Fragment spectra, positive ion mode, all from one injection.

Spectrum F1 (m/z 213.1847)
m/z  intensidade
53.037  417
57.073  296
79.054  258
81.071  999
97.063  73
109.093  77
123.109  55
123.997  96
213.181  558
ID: Formula candidates: C13H25O2+ (score 0.60, explains 64%). If C13H25O2+: peaks explained: 97.063 C6H9O+, 81.071 C6H9+, 79.054 C6H7+, 53.037 C4H5+. Elutes at 22.0 min.

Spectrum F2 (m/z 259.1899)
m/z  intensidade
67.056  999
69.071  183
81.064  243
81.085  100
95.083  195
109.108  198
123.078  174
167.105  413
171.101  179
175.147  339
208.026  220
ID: Tentative composition C14H27O4+. A better scan would help confirm this. Some main peaks are unassigned, so the spectrum may be mixed. Elutes at 22.1 min.

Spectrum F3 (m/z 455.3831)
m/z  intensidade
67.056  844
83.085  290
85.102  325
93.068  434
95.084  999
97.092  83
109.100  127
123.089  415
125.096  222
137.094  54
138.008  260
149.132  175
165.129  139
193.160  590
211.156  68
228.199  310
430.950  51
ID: Tentative composition C26H51N2O4+. The call may need more than this one scan. Confidence 0.52. Elutes at 22.1 min.
Assigned peaks: 193.160 C13H21O+; 149.132 C11H17+; 137.094 C9H13O+; 125.096 C8H13O+; 109.100 C8H13+; 95.084 C7H11+; 93.068 C7H9+; 85.102 C6H13+; 83.085 C6H11+

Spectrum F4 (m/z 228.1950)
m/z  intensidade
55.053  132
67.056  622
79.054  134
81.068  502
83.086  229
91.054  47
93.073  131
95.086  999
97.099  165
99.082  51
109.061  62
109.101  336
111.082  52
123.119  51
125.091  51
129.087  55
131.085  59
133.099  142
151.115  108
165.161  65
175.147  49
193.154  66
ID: Ion formula C13H26NO2+; adduct and structure open. A better scan would help confirm this. Confidence 0.96. Elutes at 22.1 min.
Assigned peaks: 175.147 C13H19+ (loss of 2 H2O + NH3); 133.099 C10H13+ (loss of C3H13NO2); 111.082 C7H11O+; 109.101 C8H13+; 95.086 C7H11+; 91.054 C7H7+; 83.086 C6H11+; 81.068 C6H9+; 79.054 C6H7+; 67.056 C5H7+; 55.053 C4H7+

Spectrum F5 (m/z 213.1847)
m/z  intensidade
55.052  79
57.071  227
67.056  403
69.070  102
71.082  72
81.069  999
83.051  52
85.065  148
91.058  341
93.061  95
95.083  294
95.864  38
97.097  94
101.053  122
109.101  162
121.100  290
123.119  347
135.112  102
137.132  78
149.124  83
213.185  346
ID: Ion formula C13H25O2+; adduct and structure open. A better scan would help confirm this. Elutes at 22.2 min.

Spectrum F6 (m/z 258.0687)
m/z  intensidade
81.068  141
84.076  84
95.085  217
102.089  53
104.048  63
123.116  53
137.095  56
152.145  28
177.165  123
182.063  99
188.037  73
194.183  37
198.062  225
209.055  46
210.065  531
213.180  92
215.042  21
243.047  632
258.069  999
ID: C13H12N3OS+; most likely C13H11N3OS as [M+H]+. No structure assigned. A better scan would help confirm this. Confidence 0.77. Elutes at 22.3 min.
Assigned peaks: 258.069 C13H12N3OS+ precursor; 210.065 C12H8N3O+ (loss of CH4S); 104.048 C7H6N+

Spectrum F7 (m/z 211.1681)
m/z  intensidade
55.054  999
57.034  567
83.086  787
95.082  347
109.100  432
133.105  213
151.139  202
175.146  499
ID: Tentative composition C13H23O2+. Confidence 0.65. Elutes at 22.4 min.
Assigned peaks: 175.146 C13H19+ (loss of 2 H2O); 109.100 C8H13+; 83.086 C6H11+; 57.034 C3H5O+; 55.054 C4H7+
Possible structures for C13H22O2 [M+H]+ (probability): 0.08 1,1'-bi(cyclohexyl)-1-carboxylic acid, O=C(O)C1(C2CCCCC2)CCCCC1; 0.04 6-tert-butyl-3,4,4a,5,6,7,8,8a-octahydrochromen-2-one, CC(C)(C)C1CCC2OC(=O)CCC2C1; 0.88 none of these

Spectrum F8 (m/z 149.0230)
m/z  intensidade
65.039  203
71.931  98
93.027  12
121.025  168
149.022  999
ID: Ion formula C8H5O3+; adduct and structure open. Elutes at 22.5 min.

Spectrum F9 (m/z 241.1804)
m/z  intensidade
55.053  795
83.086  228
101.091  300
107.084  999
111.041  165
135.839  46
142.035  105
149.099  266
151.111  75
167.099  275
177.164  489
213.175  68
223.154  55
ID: Tentative composition C14H25O3+. Confidence 0.71. Elutes at 22.7 min.
Assigned peaks: 177.164 C13H21+ (loss of CH2O2 + H2O); 151.111 C10H15O+ (loss of C4H10O2); 107.084 C8H11+; 83.086 C6H11+; 55.053 C4H7+
Possible structures for C14H26O4 [M+H-H2O]+ (probability): 0.30 Tetradecanedioic acid, O=C(O)CCCCCCCCCCCCC(=O)O; 0.70 none of these

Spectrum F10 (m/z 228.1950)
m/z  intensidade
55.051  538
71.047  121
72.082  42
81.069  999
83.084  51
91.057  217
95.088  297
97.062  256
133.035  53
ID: Ion formula C13H26NO2+; adduct and structure open. Some main peaks are unassigned, so the spectrum may be mixed. Elutes at 22.8 min.

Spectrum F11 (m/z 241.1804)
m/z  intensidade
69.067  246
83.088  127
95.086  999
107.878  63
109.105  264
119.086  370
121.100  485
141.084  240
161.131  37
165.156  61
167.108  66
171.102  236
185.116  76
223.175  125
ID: Tentative composition C14H25O3+. Confidence 0.59. Elutes at 23.0 min.
Assigned peaks: 185.116 C10H17O3+ (loss of C4H8); 171.102 C9H15O3+ (loss of C5H10); 167.108 C10H15O2+ (loss of C4H10O); 121.100 C9H13+; 119.086 C9H11+; 95.086 C7H11+

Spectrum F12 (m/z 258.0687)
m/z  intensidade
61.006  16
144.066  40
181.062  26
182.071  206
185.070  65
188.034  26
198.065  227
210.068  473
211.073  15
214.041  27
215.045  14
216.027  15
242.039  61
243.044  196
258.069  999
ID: C13H12N3OS+; most likely C13H11N3OS as [M+H]+. No structure assigned. Confidence 0.94. Elutes at 23.1 min.
Assigned peaks: 258.069 C13H12N3OS+ precursor; 242.039 C12H8N3OS+ (loss of CH4); 214.041 C11H8N3S+ (loss of C2H4O); 198.065 C11H8N3O+ (loss of C2H4S); 185.070 C11H9N2O+ (loss of C2H3NS); 182.071 C11H8N3+ (loss of C2H4OS)

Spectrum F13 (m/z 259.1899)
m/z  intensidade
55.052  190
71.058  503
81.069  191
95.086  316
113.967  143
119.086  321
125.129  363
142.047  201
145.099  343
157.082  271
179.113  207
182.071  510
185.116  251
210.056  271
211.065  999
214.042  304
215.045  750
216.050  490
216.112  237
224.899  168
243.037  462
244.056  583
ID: Tentative composition C14H27O4+. A better scan would help confirm this. Some main peaks are unassigned, so the spectrum may be mixed. Elutes at 23.2 min.

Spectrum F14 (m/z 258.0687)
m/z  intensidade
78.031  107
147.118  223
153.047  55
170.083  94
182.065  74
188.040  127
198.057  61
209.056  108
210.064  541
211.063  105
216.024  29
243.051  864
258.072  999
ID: C13H12N3OS+; most likely C13H11N3OS as [M+H]+. No structure assigned. Elutes at 23.2 min.

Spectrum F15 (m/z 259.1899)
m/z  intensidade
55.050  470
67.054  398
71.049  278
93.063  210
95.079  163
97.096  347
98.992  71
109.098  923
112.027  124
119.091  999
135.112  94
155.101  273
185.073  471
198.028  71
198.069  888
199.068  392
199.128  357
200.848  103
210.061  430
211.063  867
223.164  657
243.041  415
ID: Tentative composition C14H27O4+. A better scan would help confirm this. Some main peaks are unassigned, so the spectrum may be mixed. Elutes at 23.3 min.

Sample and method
Organism or sample type: Streptomyces sp.
MS platform: 6530A Q-TOF LC/MS
Run details: latitude and longitude as deposited: 26.59 N, 102.03 W
Title: Mexican Actinobacterial Isolates
